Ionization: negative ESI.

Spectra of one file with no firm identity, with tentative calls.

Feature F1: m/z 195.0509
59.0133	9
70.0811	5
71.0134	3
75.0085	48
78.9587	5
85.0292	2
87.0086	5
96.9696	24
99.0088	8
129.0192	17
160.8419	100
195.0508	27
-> Tentatively Gluconic acid, O=C(O)C(O)C(O)C(O)C(O)CO or a related isomer (C6H12O7, [M-H]-). Some main peaks are unassigned, so the spectrum may be mixed.

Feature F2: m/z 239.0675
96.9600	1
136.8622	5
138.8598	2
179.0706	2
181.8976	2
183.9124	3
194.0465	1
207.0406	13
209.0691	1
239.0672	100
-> Composition C10H11N2O5-; not identified further.

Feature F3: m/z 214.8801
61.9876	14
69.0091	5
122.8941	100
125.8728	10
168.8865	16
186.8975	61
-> Reads as inorganic or metal-containing ion. Estimated probability 0.80.

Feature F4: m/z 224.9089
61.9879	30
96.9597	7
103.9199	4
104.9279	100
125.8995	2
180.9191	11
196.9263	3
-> Reads as inorganic or metal-containing ion. Estimated probability 0.80.

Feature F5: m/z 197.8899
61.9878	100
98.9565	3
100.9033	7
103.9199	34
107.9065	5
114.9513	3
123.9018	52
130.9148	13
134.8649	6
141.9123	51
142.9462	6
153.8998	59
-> Reads as inorganic or metal-containing ion. Estimated probability 0.80.

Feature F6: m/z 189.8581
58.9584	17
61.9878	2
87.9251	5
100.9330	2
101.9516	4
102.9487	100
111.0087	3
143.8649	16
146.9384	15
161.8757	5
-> Reads as inorganic or metal-containing ion. Estimated probability 0.80.

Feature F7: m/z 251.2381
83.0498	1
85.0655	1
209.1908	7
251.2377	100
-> Likely formula C17H32O ([M-H]-, ion C17H31O-). Estimated probability 0.86.
Peak assignments: 83.0498 C5H7O- | 85.0655 C5H9O- | 209.1908 C14H25O- (loss of C3H6) | 251.2377 C17H31O- (precursor)

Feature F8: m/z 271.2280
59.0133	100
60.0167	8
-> [M-H]- of C16H32O3; probably 3-Hydroxyhexadecanoic acid, CCCCCCCCCCCCCC(O)CC(=O)O or a near isomer. Likely class: Fatty Acyls. Estimated probability 0.71.
Peak assignments: 59.0133 C2H3O2-
Chance of each structure for C16H32O3 [M-H]-: 3-Hydroxyhexadecanoic acid, CCCCCCCCCCCCCC(O)CC(=O)O, p=0.50 | something else, p=0.50

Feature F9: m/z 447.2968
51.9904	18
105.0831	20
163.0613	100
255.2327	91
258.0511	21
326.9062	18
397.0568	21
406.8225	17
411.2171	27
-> Tentatively Span 40, CCCCCCCCCCCCCCCC(=O)OCC(O)C1OCC(O)C1O or a related isomer (C22H42O6, [M+HCOO]-). Likely class: Fatty Acyls. Estimated probability 0.66.
Peak assignments: 163.0613 C6H11O5- | 255.2327 C16H31O2-
Chance of each structure for C22H42O6 [M+HCOO]-: Span 40, CCCCCCCCCCCCCCCC(=O)OCC(O)C1OCC(O)C1O, p=0.66 | something else, p=0.34

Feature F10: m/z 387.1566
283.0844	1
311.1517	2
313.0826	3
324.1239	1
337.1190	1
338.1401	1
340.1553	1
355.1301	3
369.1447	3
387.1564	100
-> Likely formula C20H24N2O6 ([M-H]-, ion C20H23N2O6-). Estimated probability 0.78.
Peak assignments: 283.0844 C16H13NO4-• | 311.1517 C19H21NO3-• | 313.0826 C16H13N2O5- (loss of C4H10O) | 324.1239 C19H18NO4- (loss of CH5NO2) | 337.1190 C19H17N2O4- (loss of CH6O2) | 355.1301 C19H19N2O5- (loss of CH4O) | 369.1447 C20H21N2O5- (loss of H2O) | 387.1564 C20H23N2O6- (precursor)

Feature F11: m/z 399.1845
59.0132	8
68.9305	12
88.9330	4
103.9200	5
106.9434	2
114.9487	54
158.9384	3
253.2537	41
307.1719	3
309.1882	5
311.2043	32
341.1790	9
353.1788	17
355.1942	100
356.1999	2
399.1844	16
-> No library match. No confident formula. Losses from the precursor: CO2 to 355.1942, CH2O2 to 353.1788.

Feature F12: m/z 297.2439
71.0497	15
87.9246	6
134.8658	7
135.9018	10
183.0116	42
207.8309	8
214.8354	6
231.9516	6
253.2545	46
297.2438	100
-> Tentative composition C18H33O3-.

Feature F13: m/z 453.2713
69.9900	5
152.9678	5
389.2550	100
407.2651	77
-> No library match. Candidate ion formulas, none certain: C21H41O10- (87% of fragment height); C22H37N4O6- (79% of fragment height); C22H45O5S2- (79% of fragment height). If C21H41O10-: peaks explained: 407.2651 C20H39O8-, 389.2550 C20H37O7-, 152.9678 C2HO8-. Losses from the precursor: CH2O2 to 407.2651, CH2O2 + H2O to 389.2550.

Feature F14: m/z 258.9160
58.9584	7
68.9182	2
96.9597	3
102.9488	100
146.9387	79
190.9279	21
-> Reads as inorganic or metal-containing ion. Estimated probability 0.80.

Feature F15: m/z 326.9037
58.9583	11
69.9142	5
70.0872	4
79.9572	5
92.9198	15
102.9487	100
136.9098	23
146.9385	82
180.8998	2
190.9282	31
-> Reads as inorganic or metal-containing ion. Estimated probability 0.80.

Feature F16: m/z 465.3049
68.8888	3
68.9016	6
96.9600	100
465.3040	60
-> Tentatively cholesterol sulfate, CC(C)CCCC(C)C1CCC2C3CC=C4CC(OS(=O)(=O)O)CCC4(C)C3CCC12C or a related isomer (C27H46O4S, [M-H]-). Likely class: Steroids and steroid derivatives. Estimated probability 0.62.
Peak assignments: 96.9600 HO4S- | 465.3040 C27H45O4S- (precursor)
Chance of each structure for C27H46O4S [M-H]-: cholesterol sulfate, CC(C)CCCC(C)C1CCC2C3CC=C4CC(OS(=O)(=O)O)CCC4(C)C3CCC12C, p=0.48 | 5a-cholest-7-en-3b-ol sulfate, CC(C)CCCC(C)C1CCC2C3=CCC4CC(OS(=O)(=O)O)CCC4(C)C3CCC21C, p=0.03 | something else, p=0.49
